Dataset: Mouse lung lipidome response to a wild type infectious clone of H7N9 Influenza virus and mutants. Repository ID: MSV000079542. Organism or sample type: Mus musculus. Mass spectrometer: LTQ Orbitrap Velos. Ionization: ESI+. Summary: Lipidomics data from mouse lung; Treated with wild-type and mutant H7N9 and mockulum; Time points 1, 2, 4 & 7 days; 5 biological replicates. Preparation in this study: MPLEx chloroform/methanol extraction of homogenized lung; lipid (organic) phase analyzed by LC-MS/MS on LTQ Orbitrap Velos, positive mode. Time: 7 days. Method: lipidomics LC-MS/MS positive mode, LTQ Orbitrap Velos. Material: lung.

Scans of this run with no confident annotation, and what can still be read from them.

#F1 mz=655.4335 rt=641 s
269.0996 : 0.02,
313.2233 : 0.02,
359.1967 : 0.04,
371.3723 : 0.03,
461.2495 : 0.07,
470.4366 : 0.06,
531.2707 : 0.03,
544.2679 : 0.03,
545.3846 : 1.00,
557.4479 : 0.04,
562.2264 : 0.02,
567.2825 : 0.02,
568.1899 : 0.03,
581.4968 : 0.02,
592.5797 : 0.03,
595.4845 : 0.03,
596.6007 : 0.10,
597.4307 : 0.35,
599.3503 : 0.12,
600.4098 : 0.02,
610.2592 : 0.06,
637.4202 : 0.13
Tentative formulas, best first: C35H63N2O7S+, score 0.15. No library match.

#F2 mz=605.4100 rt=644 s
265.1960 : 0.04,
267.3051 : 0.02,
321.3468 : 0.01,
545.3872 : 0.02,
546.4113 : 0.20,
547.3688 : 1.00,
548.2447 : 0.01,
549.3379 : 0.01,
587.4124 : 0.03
Tentative formulas, best first: C41H53N2O2+, score 0.09. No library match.

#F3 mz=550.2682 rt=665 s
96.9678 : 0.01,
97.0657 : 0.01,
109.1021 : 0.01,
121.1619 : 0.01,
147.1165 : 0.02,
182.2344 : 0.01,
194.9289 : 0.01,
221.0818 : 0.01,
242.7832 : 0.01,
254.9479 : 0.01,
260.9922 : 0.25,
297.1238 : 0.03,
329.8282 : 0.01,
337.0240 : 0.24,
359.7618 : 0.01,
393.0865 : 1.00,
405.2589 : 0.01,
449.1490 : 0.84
Tentative formulas, best first: C25H46NO8P2+, score 0.35. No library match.

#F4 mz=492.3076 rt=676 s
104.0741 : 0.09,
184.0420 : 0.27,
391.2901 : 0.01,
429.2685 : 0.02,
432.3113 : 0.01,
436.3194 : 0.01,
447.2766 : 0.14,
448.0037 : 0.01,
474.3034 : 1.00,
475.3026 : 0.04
The ion is C24H47NO7P+. A better scan would help confirm this.

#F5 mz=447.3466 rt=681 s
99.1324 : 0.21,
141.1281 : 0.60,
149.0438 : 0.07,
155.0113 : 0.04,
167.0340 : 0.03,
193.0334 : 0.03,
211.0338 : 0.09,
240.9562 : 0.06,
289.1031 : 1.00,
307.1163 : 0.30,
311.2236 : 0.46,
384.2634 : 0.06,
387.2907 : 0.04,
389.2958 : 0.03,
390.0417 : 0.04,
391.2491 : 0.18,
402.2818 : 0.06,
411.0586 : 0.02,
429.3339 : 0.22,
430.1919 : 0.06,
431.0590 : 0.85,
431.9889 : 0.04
Best ion formula, uncertain: C28H47O4+. Much of the strong signal is not assigned to this ion.

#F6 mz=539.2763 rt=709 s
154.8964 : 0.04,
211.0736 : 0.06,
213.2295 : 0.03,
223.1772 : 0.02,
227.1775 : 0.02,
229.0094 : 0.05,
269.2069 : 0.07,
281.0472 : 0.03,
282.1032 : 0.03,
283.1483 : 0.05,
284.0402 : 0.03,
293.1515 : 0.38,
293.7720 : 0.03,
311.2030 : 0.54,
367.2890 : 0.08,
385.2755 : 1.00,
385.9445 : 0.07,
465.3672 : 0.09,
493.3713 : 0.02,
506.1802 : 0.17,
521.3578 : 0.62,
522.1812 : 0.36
Best ion formula, uncertain: C28H44O8P+. This ion alone may not settle the call.

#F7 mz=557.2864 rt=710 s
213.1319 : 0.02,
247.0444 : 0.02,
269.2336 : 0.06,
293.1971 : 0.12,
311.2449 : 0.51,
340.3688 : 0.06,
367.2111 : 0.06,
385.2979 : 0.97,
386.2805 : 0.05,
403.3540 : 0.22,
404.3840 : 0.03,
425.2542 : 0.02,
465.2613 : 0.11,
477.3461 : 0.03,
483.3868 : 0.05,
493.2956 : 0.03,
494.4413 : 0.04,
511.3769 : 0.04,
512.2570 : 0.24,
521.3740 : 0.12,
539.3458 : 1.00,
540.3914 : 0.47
Best ion formula, uncertain: C28H46O9P+. A better scan would help confirm this.

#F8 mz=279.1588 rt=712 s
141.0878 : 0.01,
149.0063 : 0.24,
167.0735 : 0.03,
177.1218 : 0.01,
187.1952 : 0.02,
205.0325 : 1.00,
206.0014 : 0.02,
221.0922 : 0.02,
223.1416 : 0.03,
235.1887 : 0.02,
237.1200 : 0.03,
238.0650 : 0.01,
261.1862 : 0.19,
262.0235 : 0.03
The ion is C16H23O4+. A better scan would help confirm this. Much of the strong signal is not assigned to this ion.

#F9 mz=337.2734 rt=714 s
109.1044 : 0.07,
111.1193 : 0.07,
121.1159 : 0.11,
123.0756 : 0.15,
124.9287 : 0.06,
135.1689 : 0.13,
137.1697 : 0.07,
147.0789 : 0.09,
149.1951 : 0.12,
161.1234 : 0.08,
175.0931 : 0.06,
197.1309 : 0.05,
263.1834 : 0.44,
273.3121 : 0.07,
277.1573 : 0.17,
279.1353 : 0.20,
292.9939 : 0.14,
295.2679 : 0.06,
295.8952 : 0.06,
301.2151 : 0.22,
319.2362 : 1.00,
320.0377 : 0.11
The ion is C21H37O3+. A better scan would help confirm this. Much of the strong signal is not assigned to this ion.

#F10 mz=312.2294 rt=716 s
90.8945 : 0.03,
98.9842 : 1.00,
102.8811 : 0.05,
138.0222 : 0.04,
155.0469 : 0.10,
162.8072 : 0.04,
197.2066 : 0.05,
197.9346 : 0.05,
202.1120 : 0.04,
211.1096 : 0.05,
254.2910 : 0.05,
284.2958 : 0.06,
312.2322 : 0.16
Best ion formula, uncertain: C14H35NO4P+.
Structure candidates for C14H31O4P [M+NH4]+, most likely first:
- 0.11 dibutyl hexyl phosphate, CCCCCCOP(=O)(OCCCC)OCCCC
- 0.04 butyl ethyl octyl phosphate, CCCCCCCCOP(=O)(OCC)OCCCC
- 0.85 none of these

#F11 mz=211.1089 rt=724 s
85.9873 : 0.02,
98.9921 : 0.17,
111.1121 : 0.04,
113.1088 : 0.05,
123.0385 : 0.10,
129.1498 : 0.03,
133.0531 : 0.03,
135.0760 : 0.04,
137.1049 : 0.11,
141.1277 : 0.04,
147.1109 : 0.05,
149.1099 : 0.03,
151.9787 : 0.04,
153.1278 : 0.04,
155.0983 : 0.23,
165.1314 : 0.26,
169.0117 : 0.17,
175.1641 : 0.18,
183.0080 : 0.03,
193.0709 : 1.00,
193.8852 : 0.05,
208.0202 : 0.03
Best ion formula, uncertain: C8H20O4P+. A better scan would help confirm this. Much of the strong signal is not assigned to this ion.

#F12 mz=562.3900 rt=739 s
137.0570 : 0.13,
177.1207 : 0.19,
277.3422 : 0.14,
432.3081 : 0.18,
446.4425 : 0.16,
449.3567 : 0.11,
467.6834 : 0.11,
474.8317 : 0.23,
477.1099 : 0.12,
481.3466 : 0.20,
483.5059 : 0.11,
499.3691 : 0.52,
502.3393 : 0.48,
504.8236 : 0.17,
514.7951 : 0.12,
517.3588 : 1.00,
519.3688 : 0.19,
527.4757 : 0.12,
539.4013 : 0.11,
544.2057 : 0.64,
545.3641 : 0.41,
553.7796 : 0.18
Losses from the precursor: NH3 to 545.3641. No formula scored well. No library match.

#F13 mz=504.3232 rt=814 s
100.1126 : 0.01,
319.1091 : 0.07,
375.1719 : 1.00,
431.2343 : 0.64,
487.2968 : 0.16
Losses from the precursor: NH3 to 487.2968. Best ion formula, uncertain: C29H47NO4P+.
Structure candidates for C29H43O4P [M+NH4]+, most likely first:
- 0.29 CC(C)(C)c1cc2c(c(C(C)(C)C)c1)OP(=O)(O)Oc1c(cc(C(C)(C)C)cc1C(C)(C)C)C2
- 0.71 none of these

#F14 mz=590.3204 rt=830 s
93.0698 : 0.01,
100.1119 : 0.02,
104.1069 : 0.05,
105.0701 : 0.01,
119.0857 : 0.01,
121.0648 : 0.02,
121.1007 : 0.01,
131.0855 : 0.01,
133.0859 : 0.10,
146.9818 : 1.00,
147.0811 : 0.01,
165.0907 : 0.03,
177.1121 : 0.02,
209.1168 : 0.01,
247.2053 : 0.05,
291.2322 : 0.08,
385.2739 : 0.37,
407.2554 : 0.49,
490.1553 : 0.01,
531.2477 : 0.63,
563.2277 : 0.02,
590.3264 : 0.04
Losses from the precursor: C3H9N to 531.2477. Probably LPC 22:6, C30H50NO7P, as [M+Na]+.

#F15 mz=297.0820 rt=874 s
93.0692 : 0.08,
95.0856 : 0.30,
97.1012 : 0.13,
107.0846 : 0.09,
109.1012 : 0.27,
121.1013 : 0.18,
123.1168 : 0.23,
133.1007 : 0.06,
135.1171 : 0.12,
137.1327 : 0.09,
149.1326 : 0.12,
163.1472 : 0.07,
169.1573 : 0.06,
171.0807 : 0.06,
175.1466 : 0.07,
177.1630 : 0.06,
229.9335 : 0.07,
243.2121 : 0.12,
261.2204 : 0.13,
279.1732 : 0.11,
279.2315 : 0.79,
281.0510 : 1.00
Likely siloxane background ion. A better scan would help confirm this.

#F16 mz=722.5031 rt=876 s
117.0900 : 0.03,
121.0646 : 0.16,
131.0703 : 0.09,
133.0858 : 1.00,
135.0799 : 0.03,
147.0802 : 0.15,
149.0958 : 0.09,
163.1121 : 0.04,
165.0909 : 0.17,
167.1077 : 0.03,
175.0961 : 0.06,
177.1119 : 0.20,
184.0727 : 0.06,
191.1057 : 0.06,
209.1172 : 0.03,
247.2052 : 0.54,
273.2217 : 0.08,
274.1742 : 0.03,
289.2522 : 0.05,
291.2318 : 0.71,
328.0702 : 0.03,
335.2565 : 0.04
Tentatively CCCCCCCCCc1ccc(OCCOCCOCCOCCOCCOCCOCCOCCOCCOCCOCCO)cc1 or a related isomer (C37H68O12, [M+NH4]+).
Structure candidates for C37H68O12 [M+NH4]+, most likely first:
- 0.22 CCCCCCCCCc1ccc(OCCOCCOCCOCCOCCOCCOCCOCCOCCOCCOCCO)cc1
- 0.05 CCCCCCC(C)(C)c1ccc(OCCOCCOCCOCCOCCOCCOCCOCCOCCOCCOCCO)cc1
- 0.05 CCC(C)CCC(CC)c1ccc(OCCOCCOCCOCCOCCOCCOCCOCCOCCOCCOCCO)cc1
- 0.04 CCCCCC(C)(CC)c1ccc(OCCOCCOCCOCCOCCOCCOCCOCCOCCOCCOCCO)cc1
- 0.64 none of these

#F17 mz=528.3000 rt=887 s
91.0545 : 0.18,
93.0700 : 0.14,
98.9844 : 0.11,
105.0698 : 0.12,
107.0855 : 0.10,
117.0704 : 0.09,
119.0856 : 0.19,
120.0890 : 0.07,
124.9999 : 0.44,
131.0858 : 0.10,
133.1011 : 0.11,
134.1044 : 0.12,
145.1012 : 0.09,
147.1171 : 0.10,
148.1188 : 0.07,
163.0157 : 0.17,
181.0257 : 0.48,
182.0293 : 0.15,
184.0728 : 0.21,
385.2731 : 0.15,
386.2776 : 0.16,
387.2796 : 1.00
Small ions: 147.1171 C11H15+, 133.1011 C10H13+, 131.0858 C10H11+, 119.0856 C9H11+, 107.0855 C8H11+, 105.0698 C8H9+, 93.0700 C7H9+, 91.0545 C7H7+. No formula scored well. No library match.

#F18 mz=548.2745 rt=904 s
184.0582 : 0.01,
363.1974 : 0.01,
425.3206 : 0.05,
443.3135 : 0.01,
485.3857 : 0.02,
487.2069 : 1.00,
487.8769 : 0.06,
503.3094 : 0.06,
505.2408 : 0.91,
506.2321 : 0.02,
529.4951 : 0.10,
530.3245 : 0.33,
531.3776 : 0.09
Best ion formula, uncertain: C27H44NNaO7P+. A better scan would help confirm this. Much of the strong signal is not assigned to this ion.

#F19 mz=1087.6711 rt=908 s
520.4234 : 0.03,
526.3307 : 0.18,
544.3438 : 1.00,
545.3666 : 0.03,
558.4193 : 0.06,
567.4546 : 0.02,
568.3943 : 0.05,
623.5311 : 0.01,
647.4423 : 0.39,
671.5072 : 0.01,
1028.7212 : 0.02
Best ion formula, uncertain: C56H101N2O14P2+. This ion alone may not settle the call. Much of the strong signal is not assigned to this ion.

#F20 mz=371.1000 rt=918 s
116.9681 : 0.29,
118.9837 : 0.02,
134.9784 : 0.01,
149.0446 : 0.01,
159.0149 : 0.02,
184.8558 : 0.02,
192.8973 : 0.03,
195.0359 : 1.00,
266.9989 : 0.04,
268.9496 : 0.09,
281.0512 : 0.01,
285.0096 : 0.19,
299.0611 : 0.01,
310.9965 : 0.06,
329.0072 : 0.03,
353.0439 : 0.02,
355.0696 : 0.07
Likely siloxane background ion. A better scan would help confirm this.

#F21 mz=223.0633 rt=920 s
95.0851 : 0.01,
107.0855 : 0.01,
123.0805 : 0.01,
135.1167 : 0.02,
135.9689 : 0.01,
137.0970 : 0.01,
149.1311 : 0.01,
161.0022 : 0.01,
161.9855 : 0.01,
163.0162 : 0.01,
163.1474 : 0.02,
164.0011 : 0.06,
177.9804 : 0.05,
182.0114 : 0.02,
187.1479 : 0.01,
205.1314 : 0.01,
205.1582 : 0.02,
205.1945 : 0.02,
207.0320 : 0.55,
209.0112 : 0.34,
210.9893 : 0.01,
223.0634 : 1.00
Likely siloxane background ion.

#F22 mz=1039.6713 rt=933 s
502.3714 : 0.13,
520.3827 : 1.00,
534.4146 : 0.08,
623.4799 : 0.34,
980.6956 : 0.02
Best ion formula, uncertain: C52H101N2O14P2+. A better scan would help confirm this. Much of the strong signal is not assigned to this ion.
